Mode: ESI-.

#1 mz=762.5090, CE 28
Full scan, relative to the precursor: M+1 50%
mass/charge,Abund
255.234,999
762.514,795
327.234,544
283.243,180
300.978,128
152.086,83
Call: Assigned ions: 327.234 C22H31O2-, 255.234 C16H31O2-. Tentatively the lipid PE 38:6 (C43H74NO8P, [M-H]-). Eluted at 596 s.

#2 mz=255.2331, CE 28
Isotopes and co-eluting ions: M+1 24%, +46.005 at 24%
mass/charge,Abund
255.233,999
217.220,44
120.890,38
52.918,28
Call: Best ion formula, uncertain: C16H31O2-. May be an in-source fragment. Eluted at 573 s.

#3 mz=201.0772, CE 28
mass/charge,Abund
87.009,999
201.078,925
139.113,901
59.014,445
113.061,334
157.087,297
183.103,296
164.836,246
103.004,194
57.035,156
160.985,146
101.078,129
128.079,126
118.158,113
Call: Best ion formula, uncertain: C9H13O5-. This spectrum alone may not be enough to confirm it. The spectrum may be mixed. Eluted at 594 s.

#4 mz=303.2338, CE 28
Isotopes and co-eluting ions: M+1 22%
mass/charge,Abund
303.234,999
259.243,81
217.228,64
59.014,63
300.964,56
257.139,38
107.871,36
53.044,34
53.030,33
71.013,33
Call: Mass differences fit CO2 to 259.243. Best ion formula, uncertain: C20H31O2-. May be an in-source fragment. Eluted at 583 s.

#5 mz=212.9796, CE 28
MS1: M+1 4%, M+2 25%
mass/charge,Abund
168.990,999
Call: Mass differences fit CO2 to 168.990. Tentatively PFBA, O=C(O)C(F)(F)C(F)(F)C(F)(F)F (C4HF7O2, [M-H]-). Likely class: Alkyl halides. Eluted at 593 s.
Structure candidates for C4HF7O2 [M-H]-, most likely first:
PFBA, O=C(O)C(F)(F)C(F)(F)C(F)(F)F: 0.58
not listed: 0.42

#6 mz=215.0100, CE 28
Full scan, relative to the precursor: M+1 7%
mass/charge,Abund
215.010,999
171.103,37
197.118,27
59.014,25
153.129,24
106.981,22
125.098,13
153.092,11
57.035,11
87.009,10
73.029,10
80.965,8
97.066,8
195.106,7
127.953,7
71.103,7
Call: Small ions: 87.009 C3H3O3-, 59.014 C2H3O2-, 57.035 C3H5O-. Eluted at 580 s.

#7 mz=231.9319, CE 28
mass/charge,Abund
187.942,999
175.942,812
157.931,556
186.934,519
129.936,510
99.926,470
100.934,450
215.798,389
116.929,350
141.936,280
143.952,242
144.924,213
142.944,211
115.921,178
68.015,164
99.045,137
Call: Likely inorganic or metal-containing ion. Eluted at 597 s.

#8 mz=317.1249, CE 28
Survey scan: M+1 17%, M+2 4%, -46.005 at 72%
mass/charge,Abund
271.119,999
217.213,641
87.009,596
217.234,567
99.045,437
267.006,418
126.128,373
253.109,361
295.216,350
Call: Mass differences fit CH2O2 to 271.119, CH2O2 + H2O to 253.109. Best ion formula, uncertain: C14H21O8-. Eluted at 586 s.

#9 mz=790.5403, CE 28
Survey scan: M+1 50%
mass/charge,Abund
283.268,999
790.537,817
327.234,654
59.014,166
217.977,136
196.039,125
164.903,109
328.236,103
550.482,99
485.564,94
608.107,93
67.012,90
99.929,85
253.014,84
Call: The ion is C45H77NO8P-. Eluted at 594 s.

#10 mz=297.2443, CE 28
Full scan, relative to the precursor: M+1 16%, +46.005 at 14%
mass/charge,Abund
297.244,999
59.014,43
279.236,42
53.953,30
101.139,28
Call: The ion is C18H33O3-. Eluted at 596 s.

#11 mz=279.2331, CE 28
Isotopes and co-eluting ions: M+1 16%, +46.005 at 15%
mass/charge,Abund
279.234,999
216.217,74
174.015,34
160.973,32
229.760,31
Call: Best ion formula, uncertain: C18H31O2-. May be an in-source fragment. Eluted at 573 s.

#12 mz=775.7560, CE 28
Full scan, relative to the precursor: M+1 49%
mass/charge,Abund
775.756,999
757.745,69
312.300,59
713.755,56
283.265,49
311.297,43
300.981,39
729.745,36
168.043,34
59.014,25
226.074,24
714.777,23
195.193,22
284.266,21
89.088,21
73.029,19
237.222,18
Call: Mass differences fit H2O to 757.745. Ion C51H99O4-, likely [M-H]- of C51H100O4; structure open. Eluted at 561 s.

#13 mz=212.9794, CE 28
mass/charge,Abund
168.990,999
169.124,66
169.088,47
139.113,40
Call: Mass differences fit CO2 to 168.990. Tentatively PFBA, O=C(O)C(F)(F)C(F)(F)C(F)(F)F (C4HF7O2, [M-H]-). Likely class: Alkyl halides. Eluted at 573 s.
Structure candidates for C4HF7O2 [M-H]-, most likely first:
PFBA, O=C(O)C(F)(F)C(F)(F)C(F)(F)F: 0.58
not listed: 0.42

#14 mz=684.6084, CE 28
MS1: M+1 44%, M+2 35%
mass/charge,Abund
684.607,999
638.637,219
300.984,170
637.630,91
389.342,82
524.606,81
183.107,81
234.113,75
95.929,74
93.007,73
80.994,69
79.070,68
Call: Best ion formula, uncertain: C42H83ClNO3-. This ion alone may not settle the call. Eluted at 577 s.

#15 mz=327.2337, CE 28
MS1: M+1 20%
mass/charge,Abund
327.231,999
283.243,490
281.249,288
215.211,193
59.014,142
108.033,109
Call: Mass differences fit CO2 to 283.243. Small ions: 59.014 C2H3O2-. Eluted at 573 s.

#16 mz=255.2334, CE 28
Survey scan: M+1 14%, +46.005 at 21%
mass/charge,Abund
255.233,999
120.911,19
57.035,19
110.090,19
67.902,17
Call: Best ion formula, uncertain: C16H31O2-. Eluted at 583 s.

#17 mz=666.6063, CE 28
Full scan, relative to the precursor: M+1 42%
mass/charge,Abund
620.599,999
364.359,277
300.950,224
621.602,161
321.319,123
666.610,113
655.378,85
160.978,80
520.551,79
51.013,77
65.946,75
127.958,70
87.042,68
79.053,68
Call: Mass differences fit CH2O2 to 620.599. The ion is C41H80NO5-. Likely class: Sphingolipids. This scan alone may not settle the call. Eluted at 577 s.

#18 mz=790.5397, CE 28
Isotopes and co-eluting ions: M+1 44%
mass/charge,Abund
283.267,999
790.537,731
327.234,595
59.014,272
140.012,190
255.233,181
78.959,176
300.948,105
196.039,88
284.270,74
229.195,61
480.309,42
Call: The ion is C45H77NO8P-. Likely class: Glycerophospholipids. Eluted at 558 s.

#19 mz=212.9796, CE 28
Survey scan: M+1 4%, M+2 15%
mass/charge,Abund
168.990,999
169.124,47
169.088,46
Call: Mass differences fit CO2 to 168.990. Tentatively PFBA, O=C(O)C(F)(F)C(F)(F)C(F)(F)F (C4HF7O2, [M-H]-). Likely class: Alkyl halides. Eluted at 584 s.
Structure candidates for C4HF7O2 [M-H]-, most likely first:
PFBA, O=C(O)C(F)(F)C(F)(F)C(F)(F)F: 0.58
not listed: 0.42

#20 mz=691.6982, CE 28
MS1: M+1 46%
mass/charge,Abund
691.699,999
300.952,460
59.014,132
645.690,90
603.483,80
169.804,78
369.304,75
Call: Best ion formula, uncertain: C46H91O3-. This scan alone may not settle the call. Eluted at 589 s.

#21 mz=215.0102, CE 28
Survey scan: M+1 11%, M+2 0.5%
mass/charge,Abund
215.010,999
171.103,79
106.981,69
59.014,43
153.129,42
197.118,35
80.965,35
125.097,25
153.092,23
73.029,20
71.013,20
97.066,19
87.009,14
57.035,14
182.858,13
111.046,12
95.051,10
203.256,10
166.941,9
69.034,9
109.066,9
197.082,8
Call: Small ions: 95.051 C6H7O-, 87.009 C3H3O3-, 59.014 C2H3O2-, 57.035 C3H5O-. Eluted at 592 s.

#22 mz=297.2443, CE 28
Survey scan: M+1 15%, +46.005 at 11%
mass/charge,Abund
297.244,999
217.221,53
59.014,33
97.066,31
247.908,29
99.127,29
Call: Fragment formulas: 97.066 C6H9O-, 59.014 C2H3O2-. Best ion formula, uncertain: C18H33O3-. Eluted at 588 s.

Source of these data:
Source: Mus musculus
Acquired on: Thermo Q Exactive HF hybrid Orbitrap
Material: liver
Medium: standard chow diet
Title: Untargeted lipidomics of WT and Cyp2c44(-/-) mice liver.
